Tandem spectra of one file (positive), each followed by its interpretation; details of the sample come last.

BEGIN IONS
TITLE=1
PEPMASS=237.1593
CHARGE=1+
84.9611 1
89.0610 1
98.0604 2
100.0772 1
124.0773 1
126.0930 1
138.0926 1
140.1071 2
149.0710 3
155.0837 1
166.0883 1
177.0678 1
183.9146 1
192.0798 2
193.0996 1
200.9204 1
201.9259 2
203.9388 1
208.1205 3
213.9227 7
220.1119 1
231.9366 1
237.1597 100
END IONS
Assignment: Tentative composition C13H21N2O2+. This spectrum alone may not be enough to confirm it. RT 2.0 min.

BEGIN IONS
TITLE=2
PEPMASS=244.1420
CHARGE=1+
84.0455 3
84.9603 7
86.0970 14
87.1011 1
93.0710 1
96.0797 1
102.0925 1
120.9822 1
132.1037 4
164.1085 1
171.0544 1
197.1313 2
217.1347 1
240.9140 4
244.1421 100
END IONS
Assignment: Composition C12H19N3NaO+; not identified further. This ion alone may not settle the call. RT 2.0 min.

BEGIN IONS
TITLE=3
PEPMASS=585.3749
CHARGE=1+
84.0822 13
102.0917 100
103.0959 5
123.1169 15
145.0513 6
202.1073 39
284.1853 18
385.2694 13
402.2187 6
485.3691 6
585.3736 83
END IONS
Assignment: Tentative composition C30H53N2O9+. (p = 0.69). RT 2.0 min.
Peak formulas, by exact mass: 102.0917: C5H12NO+; 123.1169: C9H15+; 202.1073: C9H16NO4+; 284.1853: C15H26NO4+; 385.2694: C20H37N2O5+; 585.3736: C30H53N2O9+ precursor
Ranked candidates for C30H52N2O9 [M+H]+: CC1(C)CC(OC(=O)CCC(=O)OC2CC(C)(C)N(CCOC(=O)CCC(=O)O)C(C)(C)C2)CC(C)(C)N1CCO (in silico): 0.10; none of these: 0.90

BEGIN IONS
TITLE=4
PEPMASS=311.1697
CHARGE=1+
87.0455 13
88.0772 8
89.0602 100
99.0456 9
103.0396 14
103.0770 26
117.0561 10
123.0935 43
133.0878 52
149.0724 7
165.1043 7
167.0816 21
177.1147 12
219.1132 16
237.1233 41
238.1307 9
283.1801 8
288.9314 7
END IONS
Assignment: Composition C13H27O8+; not identified further. This scan alone may not settle the call. Some main peaks are unassigned, so the spectrum may be mixed. RT 2.0 min.

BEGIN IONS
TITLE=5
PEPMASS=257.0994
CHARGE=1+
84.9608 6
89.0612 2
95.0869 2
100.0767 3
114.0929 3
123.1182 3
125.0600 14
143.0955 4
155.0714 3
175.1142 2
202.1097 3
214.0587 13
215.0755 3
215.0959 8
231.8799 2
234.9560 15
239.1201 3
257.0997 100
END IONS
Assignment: Composition C10H18NaO6+; not identified further. This ion alone may not settle the call. RT 2.0 min.

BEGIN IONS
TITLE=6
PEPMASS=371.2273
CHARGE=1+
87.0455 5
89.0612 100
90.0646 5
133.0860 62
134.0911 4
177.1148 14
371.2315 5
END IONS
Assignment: Composition C16H35O9+; not identified further. This ion alone may not settle the call. RT 2.0 min.

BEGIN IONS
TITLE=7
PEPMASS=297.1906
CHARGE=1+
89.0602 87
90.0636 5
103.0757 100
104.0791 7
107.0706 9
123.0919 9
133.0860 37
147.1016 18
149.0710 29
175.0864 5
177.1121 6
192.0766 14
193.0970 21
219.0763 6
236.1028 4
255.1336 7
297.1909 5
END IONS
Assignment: [M+H]+ of C13H28O7; a weak lead is hexaethylene glycol monomethyl ether, COCCOCCOCCOCCOCCOCCO or something close to it. (p = 0.52). RT 2.0 min.
Peak formulas, by exact mass: 89.0602: C4H9O2+; 103.0757: C5H11O2+ loss of C8H18O5; 107.0706: C4H11O3+ loss of C9H18O4; 147.1016: C7H15O3+ loss of C6H14O4; 177.1121: C8H17O4+ loss of C5H12O3; 297.1909: C13H29O7+ precursor
Ranked candidates for C13H28O7 [M+H]+: hexaethylene glycol monomethyl ether, COCCOCCOCCOCCOCCOCCO: 0.44; none of these: 0.56

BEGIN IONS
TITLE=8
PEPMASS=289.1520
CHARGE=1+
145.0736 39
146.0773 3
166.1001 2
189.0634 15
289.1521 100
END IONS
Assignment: Tentative composition C14H22N2NaO3+. (p = 0.69). RT 2.1 min.
Peak formulas, by exact mass: 145.0736: C7H10N2Na+ loss of C7H12O3; 189.0634: C8H10N2NaO2+ loss of C6H12O; 289.1521: C14H22N2NaO3+ precursor

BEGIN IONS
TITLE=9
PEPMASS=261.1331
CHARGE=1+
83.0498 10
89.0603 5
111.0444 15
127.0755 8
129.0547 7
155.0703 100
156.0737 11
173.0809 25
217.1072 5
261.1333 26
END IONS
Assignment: Reads as magnesium adduct ion (MgC12H19N3O2+). (p = 0.65). RT 2.1 min.

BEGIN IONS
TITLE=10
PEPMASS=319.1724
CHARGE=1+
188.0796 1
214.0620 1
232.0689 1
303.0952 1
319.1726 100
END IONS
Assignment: Composition C13H28NaO7+; not identified further. This ion alone may not settle the call. RT 2.1 min.

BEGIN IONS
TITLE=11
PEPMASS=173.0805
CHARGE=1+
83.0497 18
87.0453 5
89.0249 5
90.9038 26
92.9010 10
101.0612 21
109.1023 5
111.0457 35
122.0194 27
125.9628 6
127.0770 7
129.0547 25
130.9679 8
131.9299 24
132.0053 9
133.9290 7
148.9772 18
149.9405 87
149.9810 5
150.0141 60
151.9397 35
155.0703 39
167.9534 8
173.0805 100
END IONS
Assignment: Tentative composition C8H13O4+. This scan alone may not settle the call. Some main peaks are unassigned, so the spectrum may be mixed. RT 2.1 min.

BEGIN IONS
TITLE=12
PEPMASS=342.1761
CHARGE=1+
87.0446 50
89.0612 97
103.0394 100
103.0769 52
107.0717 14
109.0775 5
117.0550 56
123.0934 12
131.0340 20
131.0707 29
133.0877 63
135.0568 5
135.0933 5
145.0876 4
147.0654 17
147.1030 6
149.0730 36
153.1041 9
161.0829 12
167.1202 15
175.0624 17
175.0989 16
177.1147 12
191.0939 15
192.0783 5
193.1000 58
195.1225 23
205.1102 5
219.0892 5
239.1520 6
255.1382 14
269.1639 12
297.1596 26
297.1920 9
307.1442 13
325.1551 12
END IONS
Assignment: By mass alone: 131.0707 C6H11O3+, 117.0550 C5H9O3+, 103.0394 C4H7O3+, 87.0446 C4H7O2+. No confident formula. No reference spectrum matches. RT 2.1 min.

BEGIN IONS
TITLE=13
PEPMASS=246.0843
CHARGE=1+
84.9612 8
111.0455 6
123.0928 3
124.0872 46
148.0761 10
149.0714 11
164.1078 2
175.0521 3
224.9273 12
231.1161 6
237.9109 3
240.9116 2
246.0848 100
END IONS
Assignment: Tentative composition C10H13N3NaO3+. This ion alone may not settle the call. (p = 0.90). RT 2.1 min.
Peak formulas, by exact mass: 123.0928: C7H11N2+ loss of C3H2NNaO3; 124.0872: C6H10N3+ loss of C4H3NaO3; 148.0761: C9H10NO+ loss of CH3N2NaO2; 149.0714: C8H9N2O+ loss of C2H4NNaO2; 246.0848: C10H13N3NaO3+ precursor

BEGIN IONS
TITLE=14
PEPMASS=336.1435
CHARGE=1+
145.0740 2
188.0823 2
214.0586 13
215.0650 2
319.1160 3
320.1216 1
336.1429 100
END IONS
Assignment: Ion C16H19N5NaO2+, likely [M+Na]+ of C16H19N5O2; structure open. (p = 0.82). RT 2.1 min.
Peak formulas, by exact mass: 145.0740: C7H10N2Na+ loss of C9H9N3O2; 188.0823: C10H10N3O+ loss of C6H9N2NaO; 214.0586: C9H9N3NaO2+ loss of C7H10N2; 319.1160: C16H16N4NaO2+ loss of NH3; 336.1429: C16H19N5NaO2+ precursor

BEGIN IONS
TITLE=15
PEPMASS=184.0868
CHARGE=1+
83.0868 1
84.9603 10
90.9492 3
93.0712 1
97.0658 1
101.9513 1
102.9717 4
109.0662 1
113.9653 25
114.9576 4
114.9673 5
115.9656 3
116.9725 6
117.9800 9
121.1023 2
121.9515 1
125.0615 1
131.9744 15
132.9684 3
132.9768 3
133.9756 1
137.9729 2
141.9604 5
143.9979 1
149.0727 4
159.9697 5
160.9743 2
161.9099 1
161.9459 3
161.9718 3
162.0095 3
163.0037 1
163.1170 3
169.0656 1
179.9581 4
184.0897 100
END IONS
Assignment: Likely inorganic or metal-containing ion. (p = 0.80). RT 2.1 min.

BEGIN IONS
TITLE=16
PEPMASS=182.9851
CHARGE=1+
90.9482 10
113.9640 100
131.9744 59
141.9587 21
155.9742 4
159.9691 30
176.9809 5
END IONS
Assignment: Likely inorganic or metal-containing ion. (p = 0.80). RT 2.1 min.

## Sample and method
Organism or sample type: Homo sapiens
MS platform: Q Exactive
Study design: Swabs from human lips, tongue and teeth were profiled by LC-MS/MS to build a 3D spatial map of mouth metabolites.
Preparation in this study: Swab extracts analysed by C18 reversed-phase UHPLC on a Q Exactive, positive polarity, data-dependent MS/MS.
Material: mouth swab
Method: C18 RP-UHPLC, Q Exactive, positive mode
Data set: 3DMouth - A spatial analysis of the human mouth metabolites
Keywords: Human, Swab, Mouth, Teeth
MassIVE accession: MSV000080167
